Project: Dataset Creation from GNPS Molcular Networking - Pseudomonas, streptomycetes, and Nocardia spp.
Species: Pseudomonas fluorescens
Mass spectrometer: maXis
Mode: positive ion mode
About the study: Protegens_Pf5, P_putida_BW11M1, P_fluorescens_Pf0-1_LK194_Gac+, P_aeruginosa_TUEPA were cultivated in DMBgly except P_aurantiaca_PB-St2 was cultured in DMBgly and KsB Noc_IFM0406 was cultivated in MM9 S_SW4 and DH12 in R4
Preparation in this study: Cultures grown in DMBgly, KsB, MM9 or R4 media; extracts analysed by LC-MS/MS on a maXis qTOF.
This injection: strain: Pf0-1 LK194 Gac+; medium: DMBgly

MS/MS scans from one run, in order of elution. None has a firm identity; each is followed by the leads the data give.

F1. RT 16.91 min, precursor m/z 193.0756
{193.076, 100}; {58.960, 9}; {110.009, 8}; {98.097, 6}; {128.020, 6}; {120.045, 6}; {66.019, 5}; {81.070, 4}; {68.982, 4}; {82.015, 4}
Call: Low-mass fragments fit 98.097 C6H12N+, 81.070 C6H9+.

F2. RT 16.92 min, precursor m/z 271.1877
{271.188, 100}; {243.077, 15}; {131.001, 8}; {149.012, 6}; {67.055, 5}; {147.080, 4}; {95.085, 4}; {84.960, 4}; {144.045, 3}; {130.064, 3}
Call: Low-mass fragments fit 67.055 C5H7+.

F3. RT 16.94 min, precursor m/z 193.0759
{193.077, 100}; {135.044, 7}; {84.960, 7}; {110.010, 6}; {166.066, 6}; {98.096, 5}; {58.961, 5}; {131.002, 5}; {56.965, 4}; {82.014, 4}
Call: Losses from the precursor: HCN to 166.066.

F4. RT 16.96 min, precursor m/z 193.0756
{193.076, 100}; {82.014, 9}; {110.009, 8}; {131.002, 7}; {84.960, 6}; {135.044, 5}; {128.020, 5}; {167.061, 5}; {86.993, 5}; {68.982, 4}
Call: Not annotated.

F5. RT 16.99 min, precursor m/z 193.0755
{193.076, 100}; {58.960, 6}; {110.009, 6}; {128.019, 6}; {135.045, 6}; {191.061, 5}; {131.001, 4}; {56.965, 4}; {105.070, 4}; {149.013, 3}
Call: No confident match or formula.

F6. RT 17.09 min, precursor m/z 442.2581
{147.081, 100} C10H11O+; {191.107, 93} C12H15O2+; {148.085, 12}; {192.110, 12}; {278.176, 6} C16H24NO3+; {119.086, 5} C9H11+
Call: Best ion formula, uncertain: C26H36NO5+. Confidence 0.89.

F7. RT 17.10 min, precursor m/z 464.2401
{191.107, 100} C12H15O2+; {278.175, 39} C16H24NO3+; {192.110, 14}; {211.087, 11}; {464.241, 7} C26H35NNaO5+ precursor; {279.179, 7}; {265.171, 3}; {303.112, 2}
Call: Ion C26H35NNaO5+, likely [M+Na]+ of C26H35NO5; structure open. This ion alone may not settle the call. Confidence 0.83.

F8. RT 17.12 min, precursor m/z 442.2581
{147.081, 100} C10H11O+; {191.107, 83} C12H15O2+; {192.111, 11}; {148.084, 11}; {278.176, 5} C16H24NO3+; {119.086, 3}
Call: Best ion formula, uncertain: C26H36NO5+. Confidence 0.89.

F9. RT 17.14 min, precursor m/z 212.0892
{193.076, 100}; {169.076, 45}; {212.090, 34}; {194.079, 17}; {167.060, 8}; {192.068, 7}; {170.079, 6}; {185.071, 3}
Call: Reads as calcium adduct ion (CaC10H20S+). Confidence 0.52.

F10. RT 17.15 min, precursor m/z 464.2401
{191.107, 100} C12H15O2+; {278.175, 37} C16H24NO3+; {192.111, 13}; {464.242, 7} C26H35NNaO5+ precursor; {279.179, 7}; {211.087, 5}; {303.112, 3}
Call: Ion C26H35NNaO5+, likely [M+Na]+ of C26H35NO5; structure open. This ion alone may not settle the call. Confidence 0.83.

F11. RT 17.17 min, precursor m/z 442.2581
{147.081, 100} C10H11O+; {191.107, 81} C12H15O2+; {192.111, 11}; {148.084, 10}; {278.175, 6} C16H24NO3+; {119.086, 3}
Call: Best ion formula, uncertain: C26H36NO5+. Confidence 0.89.

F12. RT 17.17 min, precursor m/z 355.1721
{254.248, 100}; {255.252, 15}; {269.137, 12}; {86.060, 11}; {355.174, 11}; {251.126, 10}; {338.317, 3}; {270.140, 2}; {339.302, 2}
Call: The ion is C16H28NaO7+. A better scan would help confirm this. Some main peaks are unassigned, so the spectrum may be mixed.

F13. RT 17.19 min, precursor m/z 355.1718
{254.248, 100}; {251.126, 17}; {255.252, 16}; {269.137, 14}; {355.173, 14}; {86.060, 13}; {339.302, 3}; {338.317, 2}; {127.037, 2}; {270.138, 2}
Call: The ion is C16H28NaO7+. A better scan would help confirm this. Some main peaks are unassigned, so the spectrum may be mixed.

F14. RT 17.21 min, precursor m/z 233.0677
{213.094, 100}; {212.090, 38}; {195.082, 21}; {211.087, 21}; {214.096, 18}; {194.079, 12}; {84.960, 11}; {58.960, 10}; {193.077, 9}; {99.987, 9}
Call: Best ion formula, uncertain: C13H10N2NaO+. This ion alone may not settle the call. Some main peaks are unassigned, so the spectrum may be mixed.

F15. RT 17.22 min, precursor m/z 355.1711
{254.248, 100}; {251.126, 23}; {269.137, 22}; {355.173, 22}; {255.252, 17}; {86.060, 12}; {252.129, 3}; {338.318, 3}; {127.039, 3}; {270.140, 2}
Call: The ion is C16H28NaO7+. A better scan would help confirm this. Some main peaks are unassigned, so the spectrum may be mixed.

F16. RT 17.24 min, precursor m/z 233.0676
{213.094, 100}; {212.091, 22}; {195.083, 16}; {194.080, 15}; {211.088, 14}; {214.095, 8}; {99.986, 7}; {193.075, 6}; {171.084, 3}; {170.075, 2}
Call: Best ion formula, uncertain: C13H10N2NaO+. This ion alone may not settle the call. Some main peaks are unassigned, so the spectrum may be mixed.

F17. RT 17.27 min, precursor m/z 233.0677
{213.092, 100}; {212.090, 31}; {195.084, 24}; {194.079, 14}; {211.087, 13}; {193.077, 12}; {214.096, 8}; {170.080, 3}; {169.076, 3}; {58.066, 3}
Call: The ion is C13H10N2NaO+. This ion alone may not settle the call. Some main peaks are unassigned, so the spectrum may be mixed.

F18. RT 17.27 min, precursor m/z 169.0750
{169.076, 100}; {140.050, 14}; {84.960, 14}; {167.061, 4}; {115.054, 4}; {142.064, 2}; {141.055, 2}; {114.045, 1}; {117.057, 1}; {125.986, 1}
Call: Ion C11H9N2+, likely [M+H]+ of C11H8N2; structure open.

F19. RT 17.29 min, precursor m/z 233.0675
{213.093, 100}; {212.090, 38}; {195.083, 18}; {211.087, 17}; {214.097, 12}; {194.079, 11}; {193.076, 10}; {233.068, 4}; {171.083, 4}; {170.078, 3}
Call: The ion is C13H10N2NaO+. This ion alone may not settle the call. Some main peaks are unassigned, so the spectrum may be mixed.

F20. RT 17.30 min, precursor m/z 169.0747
{169.076, 100} C11H9N2+ precursor; {140.050, 13} C10H6N+ loss of CH3N; {84.960, 13}; {115.054, 4} C9H7+ loss of C2H2N2; {141.056, 2}; {167.060, 2}; {142.065, 2} C10H8N+ loss of HCN; {166.052, 1}; {114.046, 1}
Call: Ion C11H9N2+, likely [M+H]+ of C11H8N2; structure open. Confidence 0.88.

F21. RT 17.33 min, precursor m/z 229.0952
{211.087, 100} C13H11N2O+ loss of H2O; {193.076, 22} C13H9N2+ loss of 2 H2O; {212.090, 17}; {169.076, 7} C11H9N2+ loss of C2H4O2; {194.080, 4}
Call: Tentatively 1-(9H-pyrido[3,4-b]indol-1-yl)ethane-1,2-diol, OCC(O)c1nccc2c1[nH]c1ccccc12 or a related isomer (C13H12N2O2, [M+H]+). Likely class: Harmala alkaloids. Confidence 0.52.
Chance of each structure for C13H12N2O2 [M+H]+: 1-(9H-pyrido[3,4-b]indol-1-yl)ethane-1,2-diol, OCC(O)c1nccc2c1[nH]c1ccccc12 (38%); [1-(hydroxymethyl)-9H-pyrido[3,4-b]indol-3-yl]methanol, OCc1cc2c([nH]c3ccccc32)c(CO)n1 (3%); other (59%)

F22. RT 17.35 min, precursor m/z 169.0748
{169.076, 100} C11H9N2+ precursor; {140.050, 11} C10H6N+ loss of CH3N; {84.960, 10}; {115.054, 5} C9H7+ loss of C2H2N2; {167.061, 3}; {142.065, 3} C10H8N+ loss of HCN; {141.056, 2}; {166.053, 1}; {117.057, 1}; {114.047, 1}
Call: Ion C11H9N2+, likely [M+H]+ of C11H8N2; structure open. Confidence 0.88.

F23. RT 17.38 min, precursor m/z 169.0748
{169.076, 100} C11H9N2+ precursor; {140.050, 13} C10H6N+ loss of CH3N; {84.960, 11}; {115.054, 5} C9H7+ loss of C2H2N2; {167.060, 4}; {141.055, 2}; {142.065, 2} C10H8N+ loss of HCN; {117.057, 1}; {166.052, 1}; {125.987, 1}
Call: Ion C11H9N2+, likely [M+H]+ of C11H8N2; structure open. Confidence 0.88.

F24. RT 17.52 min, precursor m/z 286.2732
{268.264, 100} C17H34NO+ loss of H2O; {269.267, 18}; {286.274, 15}; {100.076, 14} C5H10NO+; {200.095, 10}; {201.102, 9}; {86.060, 7} C4H8NO+; {225.139, 5}; {242.105, 3}; {243.149, 3}
Call: Best ion formula, uncertain: C17H36NO2+. This spectrum alone may not be enough to confirm it. Confidence 0.55.

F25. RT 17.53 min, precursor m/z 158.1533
{102.091, 100} C5H12NO+ loss of C4H8; {158.154, 36} C9H20NO+ precursor; {59.031, 18}; {72.937, 12}; {87.063, 11}; {130.065, 10}; {105.073, 9}; {90.948, 9}; {114.971, 8}; {132.081, 6}
Call: The ion is C9H20NO+. A better scan would help confirm this. Confidence 0.91.

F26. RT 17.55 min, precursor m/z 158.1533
{102.091, 100} C5H12NO+ loss of C4H8; {158.154, 25} C9H20NO+ precursor; {87.062, 13}; {59.031, 13}; {130.064, 10}; {132.081, 9}; {57.070, 8} C4H9+; {105.074, 8}; {118.065, 6}; {87.044, 5}
Call: The ion is C9H20NO+. A better scan would help confirm this. Confidence 0.92.

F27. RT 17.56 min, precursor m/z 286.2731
{268.264, 100} C17H34NO+ loss of H2O; {269.267, 20}; {286.274, 16} C17H36NO2+ precursor; {100.076, 11} C5H10NO+; {200.095, 8}; {201.102, 7}; {86.060, 6} C4H8NO+; {225.138, 3}; {270.269, 2}
Call: Ion C17H36NO2+, likely [M+H]+ of C17H35NO2; structure open. Confidence 0.90.

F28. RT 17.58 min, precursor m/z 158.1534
{102.091, 100} C5H12NO+ loss of C4H8; {158.154, 41} C9H20NO+ precursor; {87.062, 12}; {105.073, 8}; {59.031, 8}; {87.045, 7}; {84.959, 7}; {103.095, 6}; {116.107, 5} C6H14NO+ loss of C3H6; {72.938, 5}
Call: Ion C9H20NO+, likely [M+H]+ of C9H19NO; structure open. Confidence 0.80.

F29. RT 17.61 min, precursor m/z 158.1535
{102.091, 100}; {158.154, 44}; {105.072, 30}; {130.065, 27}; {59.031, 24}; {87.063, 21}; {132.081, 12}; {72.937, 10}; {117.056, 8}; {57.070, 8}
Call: The ion is C9H20NO+.

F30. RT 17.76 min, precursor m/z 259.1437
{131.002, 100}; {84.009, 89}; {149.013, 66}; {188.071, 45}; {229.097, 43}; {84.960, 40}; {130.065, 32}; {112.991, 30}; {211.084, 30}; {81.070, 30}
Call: Low-mass fragments fit 130.065 C9H8N+, 84.009 C3H2NO2+, 81.070 C6H9+. Commonly read as 130.065 (indole methylene), though other structures fit.

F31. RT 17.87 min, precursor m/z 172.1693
{116.107, 100} C6H14NO+ loss of C4H8; {172.170, 38} C10H22NO+ precursor; {60.044, 34} C2H6NO+; {130.158, 29} C8H20N+ loss of C2H2O; {84.959, 28}; {88.014, 22}; {122.020, 19}; {88.953, 14}; {104.009, 14}; {80.993, 13}
Call: Ion C10H22NO+, likely [M+H]+ of C10H21NO; structure open. Confidence 0.81.
Chance of each structure for C10H21NO [M+H]+: N,N-Dibutylacetamide, CCCCN(CCCC)C(C)=O (32%); other (68%)

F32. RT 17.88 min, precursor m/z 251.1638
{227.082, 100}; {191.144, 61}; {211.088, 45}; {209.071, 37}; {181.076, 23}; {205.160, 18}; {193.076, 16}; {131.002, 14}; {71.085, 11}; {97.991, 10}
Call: Ion C15H23O3+, likely [M+H]+ of C15H22O3; structure open. Some main peaks are unassigned, so the spectrum may be mixed.

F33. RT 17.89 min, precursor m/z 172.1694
{116.107, 100} C6H14NO+ loss of C4H8; {60.044, 53} C2H6NO+; {172.170, 42} C10H22NO+ precursor; {130.160, 40} C8H20N+ loss of C2H2O; {84.960, 40}; {88.952, 22}; {122.019, 19}; {104.008, 15}; {88.013, 14}; {117.110, 13}
Call: Ion C10H22NO+, likely [M+H]+ of C10H21NO; structure open. A better scan would help confirm this. Confidence 0.76.
Chance of each structure for C10H21NO [M+H]+: N,N-Dibutylacetamide, CCCCN(CCCC)C(C)=O (29%); other (71%)

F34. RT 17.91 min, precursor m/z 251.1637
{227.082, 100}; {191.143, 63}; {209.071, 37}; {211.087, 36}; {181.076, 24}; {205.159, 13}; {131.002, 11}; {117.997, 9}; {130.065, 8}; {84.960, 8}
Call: Ion C15H23O3+, likely [M+H]+ of C15H22O3; structure open. Some main peaks are unassigned, so the spectrum may be mixed.
